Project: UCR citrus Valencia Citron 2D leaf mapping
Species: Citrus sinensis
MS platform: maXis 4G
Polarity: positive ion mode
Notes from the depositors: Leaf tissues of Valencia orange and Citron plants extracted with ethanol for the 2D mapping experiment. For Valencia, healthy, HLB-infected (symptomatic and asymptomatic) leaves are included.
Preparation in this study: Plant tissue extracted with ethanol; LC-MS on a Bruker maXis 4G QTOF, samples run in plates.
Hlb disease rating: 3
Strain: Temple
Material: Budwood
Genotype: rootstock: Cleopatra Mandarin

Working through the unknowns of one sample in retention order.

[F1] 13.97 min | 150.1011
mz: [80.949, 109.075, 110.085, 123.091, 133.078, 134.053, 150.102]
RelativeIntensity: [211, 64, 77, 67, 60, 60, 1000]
Assigned ions: 123.091 C7H11N2+, 109.075 C6H9N2+. Tentative composition C8H12N3+.

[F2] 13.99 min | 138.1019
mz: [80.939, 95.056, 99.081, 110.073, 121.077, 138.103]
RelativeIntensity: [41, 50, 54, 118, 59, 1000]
Tentative composition C7H12N3+.

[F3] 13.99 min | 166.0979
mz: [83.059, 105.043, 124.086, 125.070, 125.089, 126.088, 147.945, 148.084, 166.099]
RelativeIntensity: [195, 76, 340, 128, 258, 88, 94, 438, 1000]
Precursor loses C2H2O to 124.086. Tentative composition C8H12N3O+. A better scan would help confirm this.

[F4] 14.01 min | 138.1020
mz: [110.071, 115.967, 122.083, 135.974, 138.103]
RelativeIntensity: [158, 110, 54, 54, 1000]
Precursor loses C2H4 to 110.071. Ion C7H12N3+, likely [M+H]+ of C7H11N3; structure open.

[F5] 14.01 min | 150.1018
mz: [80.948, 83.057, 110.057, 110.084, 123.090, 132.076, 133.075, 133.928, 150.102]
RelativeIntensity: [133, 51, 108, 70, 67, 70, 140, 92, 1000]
Precursor loses NH3 to 133.075, HCN to 123.090. Tentative composition C8H12N3+. A better scan would help confirm this.

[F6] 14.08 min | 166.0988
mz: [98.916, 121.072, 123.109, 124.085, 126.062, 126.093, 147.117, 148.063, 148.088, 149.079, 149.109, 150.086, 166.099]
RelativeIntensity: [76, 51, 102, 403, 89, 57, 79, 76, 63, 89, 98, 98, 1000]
Precursor loses H2O to 148.088.

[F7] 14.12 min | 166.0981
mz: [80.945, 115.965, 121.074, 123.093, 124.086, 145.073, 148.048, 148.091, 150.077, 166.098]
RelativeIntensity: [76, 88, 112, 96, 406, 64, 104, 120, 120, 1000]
Precursor loses C2H2O to 124.086, HNCO to 123.093. Ion C8H12N3O+, likely [M+H]+ of C8H11N3O; structure open. A better scan would help confirm this.

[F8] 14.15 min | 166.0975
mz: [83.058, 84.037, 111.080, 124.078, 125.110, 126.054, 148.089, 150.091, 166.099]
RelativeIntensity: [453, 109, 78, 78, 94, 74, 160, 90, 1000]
The ion is C8H12N3O+. A better scan would help confirm this.

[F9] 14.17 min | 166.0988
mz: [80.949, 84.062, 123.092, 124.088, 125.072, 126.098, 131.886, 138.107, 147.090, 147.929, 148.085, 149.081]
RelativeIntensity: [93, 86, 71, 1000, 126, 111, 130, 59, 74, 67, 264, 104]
Precursor loses C2H2O to 124.088. The ion is C8H12N3O+. A better scan would help confirm this.

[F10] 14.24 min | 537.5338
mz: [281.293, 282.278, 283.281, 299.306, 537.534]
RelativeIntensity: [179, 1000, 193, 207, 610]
Fragments: 299.306 C18H39N2O+, 282.278 C18H36NO+, 281.293 C18H37N2+. Tentatively N-[2-(hexadecanoylamino)ethyl]hexadecanamide, CCCCCCCCCCCCCCCC(=O)NCCNC(=O)CCCCCCCCCCCCCCC or a related isomer (C34H68N2O2, [M+H]+). Likely class: Fatty Acyls.
Candidates for C34H68N2O2 [M+H]+, with the chance of each: 0.68 N-[2-(hexadecanoylamino)ethyl]hexadecanamide, CCCCCCCCCCCCCCCC(=O)NCCNC(=O)CCCCCCCCCCCCCCC; 0.32 something else

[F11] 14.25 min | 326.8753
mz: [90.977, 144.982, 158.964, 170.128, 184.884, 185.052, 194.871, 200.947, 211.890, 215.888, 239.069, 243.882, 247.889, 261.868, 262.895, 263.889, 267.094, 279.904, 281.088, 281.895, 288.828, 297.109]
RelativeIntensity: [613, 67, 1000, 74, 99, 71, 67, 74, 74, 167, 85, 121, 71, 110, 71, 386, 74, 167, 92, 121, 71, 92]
Likely inorganic or metal-containing ion. A better scan would help confirm this.

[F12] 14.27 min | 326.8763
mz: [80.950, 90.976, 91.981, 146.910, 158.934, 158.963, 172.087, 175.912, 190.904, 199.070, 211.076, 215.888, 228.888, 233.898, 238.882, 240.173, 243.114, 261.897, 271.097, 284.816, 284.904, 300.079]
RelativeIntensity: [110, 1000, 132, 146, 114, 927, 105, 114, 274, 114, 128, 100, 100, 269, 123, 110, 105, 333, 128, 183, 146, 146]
Likely inorganic or metal-containing ion. A better scan would help confirm this.

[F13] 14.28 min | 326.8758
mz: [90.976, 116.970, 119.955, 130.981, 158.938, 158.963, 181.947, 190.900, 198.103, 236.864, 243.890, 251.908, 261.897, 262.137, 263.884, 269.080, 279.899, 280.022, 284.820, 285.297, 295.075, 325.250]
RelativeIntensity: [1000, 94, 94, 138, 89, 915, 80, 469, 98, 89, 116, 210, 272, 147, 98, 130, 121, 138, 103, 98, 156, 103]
Likely inorganic or metal-containing ion. A better scan would help confirm this.

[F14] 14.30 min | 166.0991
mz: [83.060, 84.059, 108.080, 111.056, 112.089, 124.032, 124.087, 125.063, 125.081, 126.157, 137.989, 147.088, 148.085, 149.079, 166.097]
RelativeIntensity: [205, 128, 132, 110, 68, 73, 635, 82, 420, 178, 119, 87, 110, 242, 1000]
Precursor loses C2H2O to 124.087. Tentative composition C8H12N3O+. A better scan would help confirm this.

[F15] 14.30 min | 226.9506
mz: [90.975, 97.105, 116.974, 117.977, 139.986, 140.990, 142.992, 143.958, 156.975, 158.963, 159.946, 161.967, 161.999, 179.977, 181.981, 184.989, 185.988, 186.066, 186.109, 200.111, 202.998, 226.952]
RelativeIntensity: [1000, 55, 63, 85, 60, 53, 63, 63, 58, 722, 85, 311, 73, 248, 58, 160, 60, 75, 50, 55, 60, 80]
Likely inorganic or metal-containing ion.

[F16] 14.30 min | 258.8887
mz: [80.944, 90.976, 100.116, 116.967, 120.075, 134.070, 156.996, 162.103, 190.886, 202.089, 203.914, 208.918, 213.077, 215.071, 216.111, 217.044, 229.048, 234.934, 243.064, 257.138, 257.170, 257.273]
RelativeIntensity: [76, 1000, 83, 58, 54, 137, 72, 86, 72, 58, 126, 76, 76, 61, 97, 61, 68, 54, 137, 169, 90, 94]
Likely salt cluster ion: CH5O4Cl2Na3K+. A better scan would help confirm this.

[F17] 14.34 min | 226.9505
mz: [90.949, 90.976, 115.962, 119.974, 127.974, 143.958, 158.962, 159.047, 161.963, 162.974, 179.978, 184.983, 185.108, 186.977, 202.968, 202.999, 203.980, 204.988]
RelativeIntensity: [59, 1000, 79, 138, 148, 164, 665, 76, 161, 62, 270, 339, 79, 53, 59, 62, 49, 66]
Likely inorganic or metal-containing ion. A better scan would help confirm this.

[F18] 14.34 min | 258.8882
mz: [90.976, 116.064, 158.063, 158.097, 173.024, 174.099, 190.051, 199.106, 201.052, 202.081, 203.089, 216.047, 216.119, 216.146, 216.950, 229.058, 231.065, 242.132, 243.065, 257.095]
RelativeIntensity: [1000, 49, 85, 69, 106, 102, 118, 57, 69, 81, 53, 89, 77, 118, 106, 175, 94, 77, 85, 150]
Likely salt cluster ion: CH5O4Cl2Na3K+. A better scan would help confirm this.

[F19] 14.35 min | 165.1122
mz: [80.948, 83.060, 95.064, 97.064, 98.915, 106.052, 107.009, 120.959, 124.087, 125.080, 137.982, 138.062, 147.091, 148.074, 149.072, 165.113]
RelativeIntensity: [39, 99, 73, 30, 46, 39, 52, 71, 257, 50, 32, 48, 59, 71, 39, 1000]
The ion is C8H13N4+. A better scan would help confirm this.

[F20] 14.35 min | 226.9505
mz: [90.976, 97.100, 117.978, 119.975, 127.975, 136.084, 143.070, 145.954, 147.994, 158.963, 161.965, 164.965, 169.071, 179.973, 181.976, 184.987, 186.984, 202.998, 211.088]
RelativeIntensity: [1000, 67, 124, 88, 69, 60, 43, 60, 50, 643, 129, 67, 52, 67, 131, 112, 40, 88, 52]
Likely inorganic or metal-containing ion. A better scan would help confirm this.

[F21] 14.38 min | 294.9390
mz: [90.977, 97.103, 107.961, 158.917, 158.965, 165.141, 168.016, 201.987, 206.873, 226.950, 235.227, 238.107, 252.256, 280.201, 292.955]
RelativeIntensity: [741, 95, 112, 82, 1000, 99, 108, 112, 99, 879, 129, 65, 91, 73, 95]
Likely salt cluster ion: C4O4F6Na3+.

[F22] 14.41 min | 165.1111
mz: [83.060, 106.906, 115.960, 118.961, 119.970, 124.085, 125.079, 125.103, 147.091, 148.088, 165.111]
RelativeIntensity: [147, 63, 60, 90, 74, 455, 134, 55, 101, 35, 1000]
Tentative composition C6H14N4Na+. The call may need more than this one scan.
